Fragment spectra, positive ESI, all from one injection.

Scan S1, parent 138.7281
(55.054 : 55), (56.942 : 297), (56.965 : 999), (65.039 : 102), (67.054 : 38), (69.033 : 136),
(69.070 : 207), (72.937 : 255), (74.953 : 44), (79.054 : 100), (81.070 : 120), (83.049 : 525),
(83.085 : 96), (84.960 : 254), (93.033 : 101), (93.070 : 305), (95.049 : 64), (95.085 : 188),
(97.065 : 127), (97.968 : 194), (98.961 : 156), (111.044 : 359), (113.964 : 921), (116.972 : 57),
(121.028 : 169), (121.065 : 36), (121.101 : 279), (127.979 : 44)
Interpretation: Not annotated. tR 18 s.

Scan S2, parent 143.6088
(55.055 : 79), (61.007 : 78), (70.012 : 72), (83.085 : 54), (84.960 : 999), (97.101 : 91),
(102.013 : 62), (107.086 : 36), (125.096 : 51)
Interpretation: Not annotated. tR 19 s.

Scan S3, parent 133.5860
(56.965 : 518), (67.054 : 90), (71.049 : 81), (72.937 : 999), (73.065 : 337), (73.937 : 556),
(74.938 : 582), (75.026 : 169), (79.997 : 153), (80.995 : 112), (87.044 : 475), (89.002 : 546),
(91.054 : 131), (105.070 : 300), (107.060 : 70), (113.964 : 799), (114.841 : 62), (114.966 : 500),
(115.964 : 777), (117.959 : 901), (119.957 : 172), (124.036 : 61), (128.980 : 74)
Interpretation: Not annotated. tR 19 s.

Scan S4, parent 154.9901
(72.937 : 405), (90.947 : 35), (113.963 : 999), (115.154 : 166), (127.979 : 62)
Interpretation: Likely inorganic or metal-containing ion. tR 19 s.

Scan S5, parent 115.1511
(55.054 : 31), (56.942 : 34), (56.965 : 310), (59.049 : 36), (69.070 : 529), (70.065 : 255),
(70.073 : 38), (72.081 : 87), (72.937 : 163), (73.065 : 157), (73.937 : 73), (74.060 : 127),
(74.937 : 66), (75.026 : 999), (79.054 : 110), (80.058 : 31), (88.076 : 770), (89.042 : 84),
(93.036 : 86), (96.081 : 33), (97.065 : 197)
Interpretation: Unknown. tR 21 s.

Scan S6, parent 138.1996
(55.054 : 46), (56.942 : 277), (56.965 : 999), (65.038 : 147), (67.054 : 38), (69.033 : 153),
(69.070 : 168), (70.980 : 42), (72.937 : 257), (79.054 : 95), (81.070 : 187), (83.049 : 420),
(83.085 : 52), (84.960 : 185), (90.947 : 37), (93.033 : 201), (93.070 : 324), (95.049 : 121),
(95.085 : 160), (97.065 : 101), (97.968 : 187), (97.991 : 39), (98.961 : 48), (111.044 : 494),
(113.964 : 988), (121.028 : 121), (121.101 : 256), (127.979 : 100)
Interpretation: Not annotated. tR 21 s.

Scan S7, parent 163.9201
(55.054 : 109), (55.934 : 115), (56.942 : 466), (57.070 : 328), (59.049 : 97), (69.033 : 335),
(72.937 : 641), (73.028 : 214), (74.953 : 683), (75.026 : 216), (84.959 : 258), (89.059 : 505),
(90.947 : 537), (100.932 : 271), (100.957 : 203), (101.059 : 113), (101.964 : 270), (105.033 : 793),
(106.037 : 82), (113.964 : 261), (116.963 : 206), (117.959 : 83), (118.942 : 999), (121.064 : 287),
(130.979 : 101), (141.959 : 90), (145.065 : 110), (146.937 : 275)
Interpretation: Unknown. tR 25 s.

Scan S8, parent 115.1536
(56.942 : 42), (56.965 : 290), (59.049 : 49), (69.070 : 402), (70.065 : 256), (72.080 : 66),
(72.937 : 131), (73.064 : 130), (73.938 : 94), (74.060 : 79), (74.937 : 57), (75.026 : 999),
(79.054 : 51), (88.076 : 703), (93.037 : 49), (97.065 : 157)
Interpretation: No confident match or formula. tR 26 s.

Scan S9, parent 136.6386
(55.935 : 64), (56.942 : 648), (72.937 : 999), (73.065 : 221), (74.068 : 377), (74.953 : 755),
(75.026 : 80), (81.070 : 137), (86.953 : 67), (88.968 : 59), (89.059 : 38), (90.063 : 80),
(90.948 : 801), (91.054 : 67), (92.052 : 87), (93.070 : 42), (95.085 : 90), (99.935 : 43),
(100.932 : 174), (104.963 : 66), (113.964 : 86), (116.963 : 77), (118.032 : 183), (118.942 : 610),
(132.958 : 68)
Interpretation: Not annotated. tR 26 s.

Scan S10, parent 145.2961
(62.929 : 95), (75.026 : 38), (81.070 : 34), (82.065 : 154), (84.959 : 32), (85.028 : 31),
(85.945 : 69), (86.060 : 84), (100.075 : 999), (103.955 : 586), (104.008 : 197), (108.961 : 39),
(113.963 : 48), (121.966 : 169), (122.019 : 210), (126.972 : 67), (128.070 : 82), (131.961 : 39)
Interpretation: Unassigned. tR 28 s.

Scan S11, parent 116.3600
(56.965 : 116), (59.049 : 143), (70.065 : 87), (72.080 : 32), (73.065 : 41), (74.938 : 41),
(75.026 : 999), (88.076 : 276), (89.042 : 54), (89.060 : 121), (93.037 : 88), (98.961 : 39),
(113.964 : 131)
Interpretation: Not annotated. tR 28 s.

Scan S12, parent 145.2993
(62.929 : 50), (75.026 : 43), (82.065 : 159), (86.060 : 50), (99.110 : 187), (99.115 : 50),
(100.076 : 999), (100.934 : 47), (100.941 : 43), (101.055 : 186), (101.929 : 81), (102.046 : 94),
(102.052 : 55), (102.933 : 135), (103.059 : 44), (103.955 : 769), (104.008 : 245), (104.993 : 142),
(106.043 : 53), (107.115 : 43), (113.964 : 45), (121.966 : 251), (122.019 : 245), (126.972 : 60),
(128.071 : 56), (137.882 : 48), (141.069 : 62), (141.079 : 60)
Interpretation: Unassigned. tR 32 s.

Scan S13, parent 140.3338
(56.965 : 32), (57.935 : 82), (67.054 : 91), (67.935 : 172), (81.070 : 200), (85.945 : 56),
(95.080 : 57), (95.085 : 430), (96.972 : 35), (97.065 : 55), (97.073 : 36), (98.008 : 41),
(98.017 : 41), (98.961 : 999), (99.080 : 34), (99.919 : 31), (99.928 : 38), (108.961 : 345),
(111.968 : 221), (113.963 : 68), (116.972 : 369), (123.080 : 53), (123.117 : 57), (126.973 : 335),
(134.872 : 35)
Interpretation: No confident match or formula. tR 32 s.

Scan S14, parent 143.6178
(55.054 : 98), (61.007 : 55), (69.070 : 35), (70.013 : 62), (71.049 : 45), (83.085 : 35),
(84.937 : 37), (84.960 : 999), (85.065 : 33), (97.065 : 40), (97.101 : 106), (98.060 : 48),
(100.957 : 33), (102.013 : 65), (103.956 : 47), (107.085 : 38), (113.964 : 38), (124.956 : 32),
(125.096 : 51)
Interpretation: No annotation. tR 34 s.

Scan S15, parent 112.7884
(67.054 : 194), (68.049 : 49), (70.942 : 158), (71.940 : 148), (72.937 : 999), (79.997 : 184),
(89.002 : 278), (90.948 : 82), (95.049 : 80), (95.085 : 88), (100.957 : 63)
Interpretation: Unassigned. tR 35 s.

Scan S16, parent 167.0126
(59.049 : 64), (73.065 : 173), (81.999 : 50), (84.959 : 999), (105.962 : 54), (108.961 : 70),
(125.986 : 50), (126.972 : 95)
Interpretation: No annotation. tR 36 s.

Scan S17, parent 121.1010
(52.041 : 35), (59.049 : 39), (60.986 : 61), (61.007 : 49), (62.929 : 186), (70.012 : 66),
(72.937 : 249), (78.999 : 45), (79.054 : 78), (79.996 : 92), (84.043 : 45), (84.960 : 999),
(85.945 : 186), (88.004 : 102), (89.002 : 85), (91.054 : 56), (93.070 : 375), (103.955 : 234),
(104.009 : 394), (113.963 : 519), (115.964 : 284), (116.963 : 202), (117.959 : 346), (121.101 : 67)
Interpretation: Best ion formula, uncertain: C9H13+. Much of the strong signal is not assigned to this ion. tR 37 s.

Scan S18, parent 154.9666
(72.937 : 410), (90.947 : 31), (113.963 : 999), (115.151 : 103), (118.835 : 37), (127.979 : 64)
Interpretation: Likely inorganic or metal-containing ion. tR 41 s.

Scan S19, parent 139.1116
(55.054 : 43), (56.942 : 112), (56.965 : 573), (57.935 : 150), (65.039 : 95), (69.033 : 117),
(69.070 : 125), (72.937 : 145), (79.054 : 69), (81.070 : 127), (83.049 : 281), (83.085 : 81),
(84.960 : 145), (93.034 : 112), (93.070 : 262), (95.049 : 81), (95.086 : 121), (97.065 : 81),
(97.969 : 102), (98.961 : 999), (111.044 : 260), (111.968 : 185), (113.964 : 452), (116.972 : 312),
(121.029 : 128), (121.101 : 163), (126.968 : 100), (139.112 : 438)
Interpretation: The ion is C9H15O+. Much of the strong signal is not assigned to this ion. tR 42 s.

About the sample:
Listed for the study as a whole: Aspergillaceae sp., Meruliaceae sp.
Acquired on: Q Exactive Plus
Sample: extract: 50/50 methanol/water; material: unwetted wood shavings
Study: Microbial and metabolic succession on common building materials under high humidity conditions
